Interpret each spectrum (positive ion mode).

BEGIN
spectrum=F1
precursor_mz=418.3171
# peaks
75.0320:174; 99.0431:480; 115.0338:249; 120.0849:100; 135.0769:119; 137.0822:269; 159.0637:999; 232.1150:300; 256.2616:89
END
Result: Tentative composition C22H44NO6+. RT = 1557 s.
Peaks: m/z 256.2616 C16H34NO+ | m/z 159.0637 C7H11O4+ | m/z 137.0822 C8H11NO+• | m/z 99.0431 C5H7O2+

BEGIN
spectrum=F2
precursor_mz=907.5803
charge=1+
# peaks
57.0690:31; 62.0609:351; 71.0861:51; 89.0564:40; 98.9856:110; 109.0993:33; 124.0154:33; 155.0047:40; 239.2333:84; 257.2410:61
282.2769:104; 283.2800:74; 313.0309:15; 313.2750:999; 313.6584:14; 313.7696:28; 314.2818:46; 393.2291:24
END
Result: Tentative composition C42H89N2O14P2+. RT = 1579 s.
Peaks: m/z 314.2818 C22H36N+ | m/z 282.2769 C18H36NO+ | m/z 71.0861 C5H11+ | m/z 62.0609 C2H8NO+

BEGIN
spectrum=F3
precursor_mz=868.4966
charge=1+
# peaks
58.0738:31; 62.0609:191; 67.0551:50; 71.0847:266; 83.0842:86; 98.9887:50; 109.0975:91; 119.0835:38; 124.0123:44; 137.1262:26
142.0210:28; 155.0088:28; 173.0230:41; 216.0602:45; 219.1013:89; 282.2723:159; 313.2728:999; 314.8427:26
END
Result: By mass alone: 83.0842 C6H11+, 71.0847 C5H11+, 67.0551 C5H7+, 62.0609 C2H8NO+. RT = 1579 s

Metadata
Species: Vibrio cholerae
Instrument: 6530A Q-TOF LC/MS
Study design: Untargeted metabolomics of Vibrio cholerae grown as planktonic cells or biofilm and exposed to a sublethal dose of silver nanoparticles or left unexposed. The design has four groups (growth mode by AgNP exposure) to test whether the metabolic response depends on growth mode.
Medium: Lysogeny Broth
Strain: O1 El Tor A1552 smooth variant
Title: Vibrio cholerae in planktonic and biofilm growth modes exposed to Ag nanoparticles
Keywords: vibrio cholerae, silver nanoparticles, planktonic, biofilm
Repository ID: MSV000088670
